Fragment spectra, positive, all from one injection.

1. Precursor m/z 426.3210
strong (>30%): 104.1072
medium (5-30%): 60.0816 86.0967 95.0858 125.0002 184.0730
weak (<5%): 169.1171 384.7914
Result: Tentative formulas, best first: C24H44NO5+ 0.57. Fragments with one fitting formula: 104.1072 C5H14NO+, 95.0858 C7H11+, 86.0967 C5H12N+, 60.0816 C3H10N+. It comes off at 4.2 min.

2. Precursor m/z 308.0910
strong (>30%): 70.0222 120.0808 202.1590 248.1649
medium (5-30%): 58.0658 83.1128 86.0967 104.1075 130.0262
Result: Fragments with one fitting formula: 104.1075 C5H14NO+, 86.0967 C5H12N+, 58.0658 C3H8N+. It comes off at 4.2 min.

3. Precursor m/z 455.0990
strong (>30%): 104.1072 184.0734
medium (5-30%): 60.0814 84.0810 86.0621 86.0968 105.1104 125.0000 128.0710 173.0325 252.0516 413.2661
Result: Fragments with one fitting formula: 104.1072 C5H14NO+, 86.0968 C5H12N+, 84.0810 C5H10N+, 60.0814 C3H10N+. It comes off at 4.2 min.

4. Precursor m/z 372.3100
strong (>30%): 68.0501 [C4H6N+] 86.0968 [C5H12N+] 146.0600 185.1290
medium (5-30%): 55.0550 [C4H7+] 72.9022 81.0705 [C6H9+] 119.0415 130.0651 [C9H8N+] 139.1225 243.1342 274.0884
Result: Tentative composition C21H42NO4+. This scan alone may not settle the call. Confidence 0.82. It comes off at 4.1 min.

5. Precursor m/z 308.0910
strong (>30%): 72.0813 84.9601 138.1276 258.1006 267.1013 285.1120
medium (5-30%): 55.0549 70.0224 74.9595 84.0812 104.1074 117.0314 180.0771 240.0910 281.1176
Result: Fragments with one fitting formula: 104.1074 C5H14NO+, 84.0812 C5H10N+, 72.0813 C4H10N+, 55.0549 C4H7+. It comes off at 4.1 min.

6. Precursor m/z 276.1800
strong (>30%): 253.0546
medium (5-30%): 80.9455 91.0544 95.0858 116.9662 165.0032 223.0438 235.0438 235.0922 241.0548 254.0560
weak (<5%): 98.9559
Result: Fragments with one fitting formula: 95.0858 C7H11+, 91.0544 C7H7+. It comes off at 4.1 min.

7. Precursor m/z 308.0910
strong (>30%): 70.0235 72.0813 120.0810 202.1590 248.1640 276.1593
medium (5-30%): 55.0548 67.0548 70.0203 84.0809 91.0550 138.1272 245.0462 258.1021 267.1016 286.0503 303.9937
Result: Fragments with one fitting formula: 120.0810 C8H10N+, 91.0550 C7H7+, 84.0809 C5H10N+, 72.0813 C4H10N+, 67.0548 C5H7+, 55.0548 C4H7+. It comes off at 4.1 min.

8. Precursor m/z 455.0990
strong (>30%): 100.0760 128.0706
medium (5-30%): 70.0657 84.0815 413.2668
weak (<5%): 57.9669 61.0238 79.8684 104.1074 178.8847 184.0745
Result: Fragments with one fitting formula: 84.0815 C5H10N+, 70.0657 C4H8N+. It comes off at 4.1 min.

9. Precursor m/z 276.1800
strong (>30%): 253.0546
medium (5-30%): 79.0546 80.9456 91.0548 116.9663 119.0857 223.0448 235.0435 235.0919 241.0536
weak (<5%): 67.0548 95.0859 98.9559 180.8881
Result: Fragments with one fitting formula: 119.0857 C9H11+, 91.0548 C7H7+, 79.0546 C6H7+. It comes off at 4.1 min.

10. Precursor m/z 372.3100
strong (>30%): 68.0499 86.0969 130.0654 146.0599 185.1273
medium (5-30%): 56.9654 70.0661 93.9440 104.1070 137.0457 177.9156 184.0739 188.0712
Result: Tentative composition C21H42NO4+. This scan alone may not settle the call. It comes off at 4.1 min.

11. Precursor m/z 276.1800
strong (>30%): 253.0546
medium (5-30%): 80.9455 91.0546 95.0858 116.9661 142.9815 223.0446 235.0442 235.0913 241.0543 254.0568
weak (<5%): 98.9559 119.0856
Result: Fragments with one fitting formula: 95.0858 C7H11+, 91.0546 C7H7+. It comes off at 4.1 min.

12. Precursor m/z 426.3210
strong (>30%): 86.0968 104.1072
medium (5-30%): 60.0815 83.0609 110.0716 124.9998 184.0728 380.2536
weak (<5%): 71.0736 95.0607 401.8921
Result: Fragments with one fitting formula: 104.1072 C5H14NO+, 86.0968 C5H12N+, 83.0609 C4H7N2+, 60.0815 C3H10N+. It comes off at 4.2 min.

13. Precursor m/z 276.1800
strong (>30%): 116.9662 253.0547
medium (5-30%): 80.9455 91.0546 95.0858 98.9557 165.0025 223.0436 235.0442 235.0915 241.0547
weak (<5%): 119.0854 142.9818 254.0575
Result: Tentative composition C13H26NO5+. This spectrum alone may not be enough to confirm it. Much of the strong signal is not assigned to this ion. It comes off at 4.1 min.

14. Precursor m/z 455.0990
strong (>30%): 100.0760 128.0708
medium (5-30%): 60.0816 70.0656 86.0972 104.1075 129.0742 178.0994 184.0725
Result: Fragments with one fitting formula: 104.1075 C5H14NO+, 86.0972 C5H12N+, 70.0656 C4H8N+, 60.0816 C3H10N+. It comes off at 4.1 min.

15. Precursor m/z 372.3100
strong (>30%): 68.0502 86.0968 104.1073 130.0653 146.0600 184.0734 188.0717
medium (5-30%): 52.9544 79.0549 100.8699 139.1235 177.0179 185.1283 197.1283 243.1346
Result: Tentative formulas, best first: C21H42NO4+ 0.55. Under C21H42NO4+: fragments: 130.0653 C9H8N+, 104.1073 C5H14NO+, 86.0968 C5H12N+, 79.0549 C6H7+, 68.0502 C4H6N+. It comes off at 4.1 min.

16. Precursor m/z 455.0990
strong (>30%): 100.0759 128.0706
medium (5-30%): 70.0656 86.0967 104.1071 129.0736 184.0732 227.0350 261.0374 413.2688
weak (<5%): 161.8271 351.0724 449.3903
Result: Fragments with one fitting formula: 104.1071 C5H14NO+, 86.0967 C5H12N+, 70.0656 C4H8N+. It comes off at 4.0 min.

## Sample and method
Instrument: Q Exactive
Study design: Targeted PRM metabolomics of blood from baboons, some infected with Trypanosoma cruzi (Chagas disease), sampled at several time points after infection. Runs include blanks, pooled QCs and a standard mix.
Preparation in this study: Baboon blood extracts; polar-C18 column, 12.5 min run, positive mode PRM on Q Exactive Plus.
Sample metadata: run type: pooled QC; method: polar-C18, positive PRM, Q Exactive Plus
Dataset: Massive UTEP BB Pos PRM 04192019
